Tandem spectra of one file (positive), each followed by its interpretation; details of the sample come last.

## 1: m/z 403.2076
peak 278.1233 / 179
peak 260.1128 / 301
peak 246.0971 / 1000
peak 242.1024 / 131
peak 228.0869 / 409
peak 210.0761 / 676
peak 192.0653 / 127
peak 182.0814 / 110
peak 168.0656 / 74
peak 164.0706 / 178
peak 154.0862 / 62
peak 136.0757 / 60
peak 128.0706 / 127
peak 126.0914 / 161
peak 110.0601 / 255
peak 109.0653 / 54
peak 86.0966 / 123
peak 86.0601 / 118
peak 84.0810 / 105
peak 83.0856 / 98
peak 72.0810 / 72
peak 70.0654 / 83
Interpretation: Tentative composition C18H31N2O8+. Estimated probability 0.54. Retention 161 s.
Fragment ions: 70.0654 C4H8N+; 72.0810 C4H10N+; 83.0856 C6H11+; 84.0810 C5H10N+; 86.0601 C4H8NO+; 86.0966 C5H12N+; 109.0653 C7H9O+; 110.0601 C6H8NO+; 126.0914 C7H12NO+; 128.0706 C6H10NO2+; 136.0757 C8H10NO+; 154.0862 C8H12NO2+; 164.0706 C9H10NO2+; 168.0656 C8H10NO3+; 182.0814 C9H12NO3+; 192.0653 C10H10NO3+; 210.0761 C10H12NO4+; 228.0869 C10H14NO5+; 242.1024 C11H16NO5+; 246.0971 C10H16NO6+; 260.1128 C11H18NO6+; 278.1233 C11H20NO7+

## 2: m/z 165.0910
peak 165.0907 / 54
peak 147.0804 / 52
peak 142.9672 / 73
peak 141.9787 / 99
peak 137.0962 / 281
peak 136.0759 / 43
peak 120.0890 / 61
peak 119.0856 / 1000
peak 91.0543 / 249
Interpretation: Ion C10H13O2+, likely [M+H]+ of C10H12O2; structure open. Estimated probability 0.85. Retention 164 s.
Fragment ions: 91.0543 C7H7+; 119.0856 C9H11+; 137.0962 C9H13O+; 147.0804 C10H11O+; 165.0907 C10H13O2+ (precursor)

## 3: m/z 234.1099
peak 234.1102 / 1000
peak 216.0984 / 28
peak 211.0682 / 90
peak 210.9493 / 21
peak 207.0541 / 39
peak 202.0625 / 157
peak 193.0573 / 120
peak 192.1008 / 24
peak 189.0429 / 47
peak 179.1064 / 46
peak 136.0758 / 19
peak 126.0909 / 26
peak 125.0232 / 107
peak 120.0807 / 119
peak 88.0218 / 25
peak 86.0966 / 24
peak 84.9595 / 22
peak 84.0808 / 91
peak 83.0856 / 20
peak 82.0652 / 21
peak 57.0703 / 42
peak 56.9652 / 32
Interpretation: Composition C11H17NNaO3+; not identified further. Another ion of the same compound would help confirm this. Retention 167 s.

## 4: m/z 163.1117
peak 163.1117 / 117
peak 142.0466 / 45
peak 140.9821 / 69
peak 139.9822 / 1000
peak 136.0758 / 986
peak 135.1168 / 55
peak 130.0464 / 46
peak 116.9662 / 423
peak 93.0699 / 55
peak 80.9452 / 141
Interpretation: Tentative composition C11H15O+. This scan alone may not settle the call. Some main peaks are unassigned, so the spectrum may be mixed. Retention 168 s.

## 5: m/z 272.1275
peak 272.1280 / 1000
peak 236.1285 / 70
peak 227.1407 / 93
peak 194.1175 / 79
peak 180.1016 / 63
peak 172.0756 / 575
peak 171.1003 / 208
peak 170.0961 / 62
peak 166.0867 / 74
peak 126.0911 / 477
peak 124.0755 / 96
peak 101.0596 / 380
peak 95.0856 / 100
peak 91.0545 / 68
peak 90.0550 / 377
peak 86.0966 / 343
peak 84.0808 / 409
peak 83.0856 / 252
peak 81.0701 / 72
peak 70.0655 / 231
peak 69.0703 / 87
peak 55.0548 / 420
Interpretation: Tentative composition C16H18NO3+. Estimated probability 0.80. Retention 168 s.
Fragment ions: 55.0548 C4H7+; 69.0703 C5H9+; 70.0655 C4H8N+; 81.0701 C6H9+; 83.0856 C6H11+; 84.0808 C5H10N+; 86.0966 C5H12N+; 90.0550 C3H8NO2+; 91.0545 C7H7+; 95.0856 C7H11+; 101.0596 C5H9O2+; 124.0755 C7H10NO+; 126.0911 C7H12NO+; 166.0867 C9H12NO2+; 170.0961 C12H12N+; 172.0756 C11H10NO+; 180.1016 C10H14NO2+; 272.1280 C16H18NO3+ (precursor)

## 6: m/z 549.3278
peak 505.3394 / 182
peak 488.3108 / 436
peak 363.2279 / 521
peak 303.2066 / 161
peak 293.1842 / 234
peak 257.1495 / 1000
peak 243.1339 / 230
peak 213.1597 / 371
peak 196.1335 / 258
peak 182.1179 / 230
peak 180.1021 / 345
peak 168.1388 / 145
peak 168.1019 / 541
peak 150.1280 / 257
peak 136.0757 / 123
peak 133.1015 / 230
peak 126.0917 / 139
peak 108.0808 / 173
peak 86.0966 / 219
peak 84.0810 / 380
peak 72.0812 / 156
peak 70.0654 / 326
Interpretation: Precursor loses CO2 to 505.3394. Fragments with one fitting formula: 168.1388 C10H18NO+, 150.1280 C10H16N+, 136.0757 C8H10NO+, 133.1015 C10H13+, 126.0917 C7H12NO+, 108.0808 C7H10N+, 86.0966 C5H12N+, 84.0810 C5H10N+, 72.0812 C4H10N+, 70.0654 C4H8N+. Commonly read as 86.0966 (leucine or isoleucine immonium), 84.0810 (lysine or pipecolate immonium), 70.0654 (proline immonium), though other structures fit. Ranked ion formulas (unconfirmed): C28H45N4O7+, score 0.13. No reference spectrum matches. Retention 170 s.

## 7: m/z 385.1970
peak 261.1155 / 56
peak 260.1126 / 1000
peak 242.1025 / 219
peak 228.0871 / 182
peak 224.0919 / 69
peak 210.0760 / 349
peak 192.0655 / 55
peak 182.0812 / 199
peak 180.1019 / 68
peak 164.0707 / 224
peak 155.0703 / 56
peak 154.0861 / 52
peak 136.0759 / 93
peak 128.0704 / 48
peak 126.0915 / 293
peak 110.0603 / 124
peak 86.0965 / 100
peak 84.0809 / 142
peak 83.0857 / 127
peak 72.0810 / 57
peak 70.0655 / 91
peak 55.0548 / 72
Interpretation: Fragments with one fitting formula: 155.0703 C8H11O3+, 136.0759 C8H10NO+, 126.0915 C7H12NO+, 110.0603 C6H8NO+, 86.0965 C5H12N+, 84.0809 C5H10N+, 83.0857 C6H11+, 72.0810 C4H10N+, 70.0655 C4H8N+, 55.0548 C4H7+. Ranked ion formulas (unconfirmed): C18H29N2O7+, score 0.45. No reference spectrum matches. Retention 170 s.

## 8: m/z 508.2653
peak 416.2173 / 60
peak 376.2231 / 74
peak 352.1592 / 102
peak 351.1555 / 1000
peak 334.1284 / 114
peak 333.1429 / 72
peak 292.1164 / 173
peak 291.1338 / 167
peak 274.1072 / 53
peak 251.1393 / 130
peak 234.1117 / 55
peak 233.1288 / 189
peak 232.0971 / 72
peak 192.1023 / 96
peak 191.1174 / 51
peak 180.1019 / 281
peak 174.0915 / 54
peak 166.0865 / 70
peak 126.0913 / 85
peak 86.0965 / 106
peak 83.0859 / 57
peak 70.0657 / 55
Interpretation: Fragments with one fitting formula: 126.0913 C7H12NO+, 86.0965 C5H12N+, 83.0859 C6H11+, 70.0657 C4H8N+. Ranked ion formulas (unconfirmed): C25H38N3O8+, score 0.19. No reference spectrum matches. Retention 172 s.

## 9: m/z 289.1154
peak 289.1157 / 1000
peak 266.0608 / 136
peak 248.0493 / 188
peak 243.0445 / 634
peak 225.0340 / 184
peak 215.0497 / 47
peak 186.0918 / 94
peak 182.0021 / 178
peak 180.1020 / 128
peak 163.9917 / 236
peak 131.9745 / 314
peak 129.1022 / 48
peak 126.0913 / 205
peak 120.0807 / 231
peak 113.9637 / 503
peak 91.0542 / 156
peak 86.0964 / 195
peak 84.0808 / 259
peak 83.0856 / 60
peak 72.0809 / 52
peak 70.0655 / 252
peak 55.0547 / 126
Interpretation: Fragments with one fitting formula: 126.0913 C7H12NO+, 120.0807 C8H10N+, 91.0542 C7H7+, 86.0964 C5H12N+, 84.0808 C5H10N+, 83.0856 C6H11+, 72.0809 C4H10N+, 70.0655 C4H8N+, 55.0547 C4H7+. Commonly read as 120.0807 (phenylalanine immonium), 91.0542 (benzyl or tropylium), 86.0964 (leucine or isoleucine immonium), though other structures fit. Formula: undetermined. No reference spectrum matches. Retention 174 s.

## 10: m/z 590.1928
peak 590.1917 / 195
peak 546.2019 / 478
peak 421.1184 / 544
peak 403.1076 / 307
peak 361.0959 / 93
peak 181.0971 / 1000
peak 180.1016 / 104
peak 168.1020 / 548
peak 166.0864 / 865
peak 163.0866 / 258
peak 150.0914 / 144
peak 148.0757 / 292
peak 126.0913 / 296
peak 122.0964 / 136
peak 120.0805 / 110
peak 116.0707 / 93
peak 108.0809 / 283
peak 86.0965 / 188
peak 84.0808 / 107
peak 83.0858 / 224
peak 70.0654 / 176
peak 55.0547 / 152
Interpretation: Precursor loses CO2 to 546.2019. Fragments with one fitting formula: 150.0914 C9H12NO+, 126.0913 C7H12NO+, 122.0964 C8H12N+, 120.0805 C8H10N+, 116.0707 C5H10NO2+, 108.0809 C7H10N+, 86.0965 C5H12N+, 84.0808 C5H10N+, 83.0858 C6H11+, 70.0654 C4H8N+, 55.0547 C4H7+. Commonly read as 86.0965 (leucine or isoleucine immonium), 70.0654 (proline immonium), though other structures fit. Formula: undetermined. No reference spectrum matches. Retention 174 s.

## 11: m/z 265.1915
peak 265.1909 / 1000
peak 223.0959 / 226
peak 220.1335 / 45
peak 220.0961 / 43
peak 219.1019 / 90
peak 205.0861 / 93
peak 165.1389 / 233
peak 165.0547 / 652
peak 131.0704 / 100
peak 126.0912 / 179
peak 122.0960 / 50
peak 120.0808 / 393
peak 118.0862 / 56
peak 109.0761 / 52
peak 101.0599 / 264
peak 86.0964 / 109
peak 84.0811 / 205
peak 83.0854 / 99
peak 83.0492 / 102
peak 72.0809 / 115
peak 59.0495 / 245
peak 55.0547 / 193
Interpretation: Fragments with one fitting formula: 165.1389 C10H17N2+, 122.0960 C8H12N+, 120.0808 C8H10N+, 118.0862 C5H12NO2+, 109.0761 C6H9N2+, 101.0599 C5H9O2+, 86.0964 C5H12N+, 84.0811 C5H10N+, 83.0854 C6H11+, 83.0492 C5H7O+, 72.0809 C4H10N+, 59.0495 C3H7O+, 55.0547 C4H7+. Commonly read as 120.0808 (phenylalanine immonium), 86.0964 (leucine or isoleucine immonium), 84.0811 (lysine or pipecolate immonium), though other structures fit. Formula: undetermined. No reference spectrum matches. Retention 176 s.

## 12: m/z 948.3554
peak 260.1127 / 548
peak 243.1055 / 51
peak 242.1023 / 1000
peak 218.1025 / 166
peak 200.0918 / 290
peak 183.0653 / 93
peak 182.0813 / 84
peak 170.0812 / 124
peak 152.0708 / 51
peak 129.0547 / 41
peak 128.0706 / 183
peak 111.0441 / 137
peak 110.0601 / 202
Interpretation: Fragments with one fitting formula: 170.0812 C8H12NO3+, 152.0708 C8H10NO2+, 128.0706 C6H10NO2+, 111.0441 C6H7O2+, 110.0601 C6H8NO+. Formula: undetermined. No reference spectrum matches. Retention 178 s.

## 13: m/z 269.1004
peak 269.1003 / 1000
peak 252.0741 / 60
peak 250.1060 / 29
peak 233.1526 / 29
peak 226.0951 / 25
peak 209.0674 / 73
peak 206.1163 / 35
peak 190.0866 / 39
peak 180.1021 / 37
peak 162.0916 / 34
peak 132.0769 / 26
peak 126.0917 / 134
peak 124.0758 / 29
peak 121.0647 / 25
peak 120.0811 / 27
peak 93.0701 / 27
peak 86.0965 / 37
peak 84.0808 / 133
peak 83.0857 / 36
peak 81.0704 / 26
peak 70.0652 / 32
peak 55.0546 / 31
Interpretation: Precursor loses NH3 to 252.0741, HNCO to 226.0951. Fragments with one fitting formula: 126.0917 C7H12NO+, 124.0758 C7H10NO+, 120.0811 C8H10N+, 93.0701 C7H9+, 86.0965 C5H12N+, 84.0808 C5H10N+, 83.0857 C6H11+, 81.0704 C6H9+, 70.0652 C4H8N+, 55.0546 C4H7+. Commonly read as 120.0811 (phenylalanine immonium), 86.0965 (leucine or isoleucine immonium), 84.0808 (lysine or pipecolate immonium), though other structures fit. Formula: undetermined. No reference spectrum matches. Retention 179 s.

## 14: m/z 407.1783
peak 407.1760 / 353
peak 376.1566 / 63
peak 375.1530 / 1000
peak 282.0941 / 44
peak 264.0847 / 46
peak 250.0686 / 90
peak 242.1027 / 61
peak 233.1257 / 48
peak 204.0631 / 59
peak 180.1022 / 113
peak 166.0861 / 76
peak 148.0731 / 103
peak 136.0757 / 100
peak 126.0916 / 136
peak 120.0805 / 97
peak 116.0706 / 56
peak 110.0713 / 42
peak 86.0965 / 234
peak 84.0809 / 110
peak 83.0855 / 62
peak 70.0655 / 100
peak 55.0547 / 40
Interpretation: Precursor loses CH4O to 375.1530. Fragments with one fitting formula: 136.0757 C8H10NO+, 126.0916 C7H12NO+, 120.0805 C8H10N+, 116.0706 C5H10NO2+, 86.0965 C5H12N+, 84.0809 C5H10N+, 83.0855 C6H11+, 70.0655 C4H8N+. Commonly read as 86.0965 (leucine or isoleucine immonium), though other structures fit. Formula: undetermined. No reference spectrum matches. Retention 179 s.

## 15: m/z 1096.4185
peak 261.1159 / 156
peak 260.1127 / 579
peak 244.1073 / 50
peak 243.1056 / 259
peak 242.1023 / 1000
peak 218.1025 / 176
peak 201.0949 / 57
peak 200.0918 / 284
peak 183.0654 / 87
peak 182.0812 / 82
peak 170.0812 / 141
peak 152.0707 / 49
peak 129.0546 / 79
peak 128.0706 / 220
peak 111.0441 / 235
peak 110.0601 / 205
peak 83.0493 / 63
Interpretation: Fragments with one fitting formula: 129.0546 C6H9O3+, 128.0706 C6H10NO2+, 111.0441 C6H7O2+, 110.0601 C6H8NO+, 83.0493 C5H7O+. Formula: undetermined. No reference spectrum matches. Retention 181 s.

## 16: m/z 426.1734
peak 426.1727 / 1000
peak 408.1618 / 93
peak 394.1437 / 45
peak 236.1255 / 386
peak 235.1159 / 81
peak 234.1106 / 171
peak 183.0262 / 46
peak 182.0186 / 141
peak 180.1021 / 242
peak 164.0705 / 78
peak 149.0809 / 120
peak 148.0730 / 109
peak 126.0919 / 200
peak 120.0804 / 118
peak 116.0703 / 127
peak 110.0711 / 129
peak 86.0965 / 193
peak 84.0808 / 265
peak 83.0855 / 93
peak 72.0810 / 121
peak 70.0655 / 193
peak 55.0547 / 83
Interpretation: Precursor loses H2O to 408.1618. Fragments with one fitting formula: 126.0919 C7H12NO+, 120.0804 C8H10N+, 116.0703 C5H10NO2+, 110.0711 C5H8N3+, 86.0965 C5H12N+, 84.0808 C5H10N+, 83.0855 C6H11+, 72.0810 C4H10N+, 70.0655 C4H8N+, 55.0547 C4H7+. Commonly read as 120.0804 (phenylalanine immonium), 110.0711 (histidine immonium), 86.0965 (leucine or isoleucine immonium), though other structures fit. Ranked ion formulas (unconfirmed): C18H29NNaO9+, score 0.40. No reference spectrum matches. Retention 181 s.

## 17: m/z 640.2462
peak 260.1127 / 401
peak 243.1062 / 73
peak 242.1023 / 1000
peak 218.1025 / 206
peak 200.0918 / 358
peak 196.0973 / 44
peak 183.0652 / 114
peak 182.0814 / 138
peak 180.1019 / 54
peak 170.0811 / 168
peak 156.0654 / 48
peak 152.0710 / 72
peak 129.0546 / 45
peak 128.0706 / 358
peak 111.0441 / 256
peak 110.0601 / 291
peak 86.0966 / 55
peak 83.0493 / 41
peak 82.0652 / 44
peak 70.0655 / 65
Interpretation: Ranked ion formulas (unconfirmed): C26H42NO17+, score 0.53. If C26H42NO17+: peaks explained: 260.1127 C11H18NO6+, 242.1023 C11H16NO5+, 218.1025 C9H16NO5+, 200.0918 C9H14NO4+, 196.0973 C10H14NO3+, 183.0652 C9H11O4+, 182.0814 C9H12NO3+, 180.1019 C10H14NO2+, 170.0811 C8H12NO3+, 156.0654 C7H10NO3+, 152.0710 C8H10NO2+, 129.0546 C6H9O3+, 111.0441 C6H7O2+, 83.0493 C5H7O+. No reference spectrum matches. Retention 183 s.

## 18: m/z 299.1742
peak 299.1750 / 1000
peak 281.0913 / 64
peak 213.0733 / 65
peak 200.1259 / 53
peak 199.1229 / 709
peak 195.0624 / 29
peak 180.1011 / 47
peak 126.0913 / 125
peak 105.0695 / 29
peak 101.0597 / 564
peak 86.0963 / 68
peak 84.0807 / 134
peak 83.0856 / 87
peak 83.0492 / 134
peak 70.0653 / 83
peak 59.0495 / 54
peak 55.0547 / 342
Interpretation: Fragments with one fitting formula: 101.0597 C5H9O2+, 86.0963 C5H12N+, 84.0807 C5H10N+, 83.0856 C6H11+, 83.0492 C5H7O+, 70.0653 C4H8N+, 59.0495 C3H7O+, 55.0547 C4H7+. Commonly read as 84.0807 (lysine or pipecolate immonium), though other structures fit. Ranked ion formulas (unconfirmed): C18H23N2O2+, score 0.25. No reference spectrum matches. Retention 184 s.

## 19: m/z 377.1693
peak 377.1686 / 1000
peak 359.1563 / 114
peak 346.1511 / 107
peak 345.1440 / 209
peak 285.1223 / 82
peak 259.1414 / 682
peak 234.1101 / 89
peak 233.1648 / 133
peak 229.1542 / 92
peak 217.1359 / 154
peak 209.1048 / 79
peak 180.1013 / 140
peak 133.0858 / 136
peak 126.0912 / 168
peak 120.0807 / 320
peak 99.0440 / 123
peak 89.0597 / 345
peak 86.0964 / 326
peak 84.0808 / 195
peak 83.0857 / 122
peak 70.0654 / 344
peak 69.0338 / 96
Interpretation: Precursor loses CH4O to 345.1440. Fragments with one fitting formula: 120.0807 C8H10N+, 89.0597 C4H9O2+, 86.0964 C5H12N+, 84.0808 C5H10N+, 83.0857 C6H11+, 70.0654 C4H8N+, 69.0338 C4H5O+. Commonly read as 120.0807 (phenylalanine immonium), 89.0597 (polyethylene glycol unit), 86.0964 (leucine or isoleucine immonium), though other structures fit. Ranked ion formulas (unconfirmed): C19H25N2O6+, score 0.42. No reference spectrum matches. Retention 185 s.

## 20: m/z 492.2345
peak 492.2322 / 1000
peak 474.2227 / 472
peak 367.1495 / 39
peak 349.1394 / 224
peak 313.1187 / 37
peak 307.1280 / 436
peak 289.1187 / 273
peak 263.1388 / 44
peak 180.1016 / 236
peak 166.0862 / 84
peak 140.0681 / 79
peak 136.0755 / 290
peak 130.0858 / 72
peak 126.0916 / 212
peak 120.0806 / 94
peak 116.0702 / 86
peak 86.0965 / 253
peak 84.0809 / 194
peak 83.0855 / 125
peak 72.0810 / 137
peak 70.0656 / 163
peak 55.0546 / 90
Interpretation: Precursor loses H2O to 474.2227. Fragments with one fitting formula: 126.0916 C7H12NO+, 120.0806 C8H10N+, 116.0702 C5H10NO2+, 86.0965 C5H12N+, 84.0809 C5H10N+, 83.0855 C6H11+, 72.0810 C4H10N+, 70.0656 C4H8N+, 55.0546 C4H7+. Commonly read as 120.0806 (phenylalanine immonium), 86.0965 (leucine or isoleucine immonium), 84.0809 (lysine or pipecolate immonium), though other structures fit. Ranked ion formulas (unconfirmed): C24H34N3O8+, score 0.36; C20H40NNaO9P+, score 0.09. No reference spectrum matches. Retention 186 s.

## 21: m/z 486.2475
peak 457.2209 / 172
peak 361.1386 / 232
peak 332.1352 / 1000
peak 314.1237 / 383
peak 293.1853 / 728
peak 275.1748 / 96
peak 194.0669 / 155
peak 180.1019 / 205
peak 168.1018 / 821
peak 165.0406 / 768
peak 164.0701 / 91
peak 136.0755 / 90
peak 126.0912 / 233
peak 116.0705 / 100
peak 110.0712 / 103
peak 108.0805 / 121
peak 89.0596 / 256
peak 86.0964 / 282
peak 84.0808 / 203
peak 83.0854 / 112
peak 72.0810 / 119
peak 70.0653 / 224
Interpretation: Fragments with one fitting formula: 116.0705 C5H10NO2+, 110.0712 C5H8N3+, 108.0805 C7H10N+, 89.0596 C4H9O2+, 86.0964 C5H12N+, 84.0808 C5H10N+, 83.0854 C6H11+, 72.0810 C4H10N+, 70.0653 C4H8N+. Commonly read as 89.0596 (polyethylene glycol unit), 86.0964 (leucine or isoleucine immonium), 84.0808 (lysine or pipecolate immonium), though other structures fit. Formula: undetermined. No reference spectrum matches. Retention 186 s.

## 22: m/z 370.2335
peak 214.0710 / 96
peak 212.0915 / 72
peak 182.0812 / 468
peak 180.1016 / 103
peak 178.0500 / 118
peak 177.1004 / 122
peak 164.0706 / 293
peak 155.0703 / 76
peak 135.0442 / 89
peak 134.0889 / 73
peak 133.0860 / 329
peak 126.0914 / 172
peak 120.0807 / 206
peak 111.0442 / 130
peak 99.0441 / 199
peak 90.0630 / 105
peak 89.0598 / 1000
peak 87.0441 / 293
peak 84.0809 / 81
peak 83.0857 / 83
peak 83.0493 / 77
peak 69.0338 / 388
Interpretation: Tentative composition C18H32N3O5+. Another ion of the same compound would help confirm this. Estimated probability 0.72. Retention 190 s.
Fragment ions: 69.0338 C4H5O+; 83.0493 C5H7O+; 83.0857 C6H11+; 84.0809 C5H10N+; 87.0441 C4H7O2+; 99.0441 C5H7O2+; 111.0442 C6H7O2+; 120.0807 C8H10N+; 126.0914 C7H12NO+; 135.0442 C8H7O2+; 155.0703 C8H11O3+; 164.0706 C9H10NO2+; 178.0500 C9H8NO3+; 180.1016 C10H14NO2+; 182.0812 C9H12NO3+; 212.0915 C10H14NO4+; 214.0710 C9H12NO5+

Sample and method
Species: Homo sapiens
Acquired on: Q Exactive
Preparation in this study: Fecal samples (200 mg in 1 ml) extracted and analysed by C18 reversed-phase UHPLC on a Thermo Q Exactive in positive mode.
Run details: method: C18 RP UHPLC positive, Q Exactive; treatment: stored dry (no buffer); material: stool
Data set: Neurogerm Core buffer-stored samples.
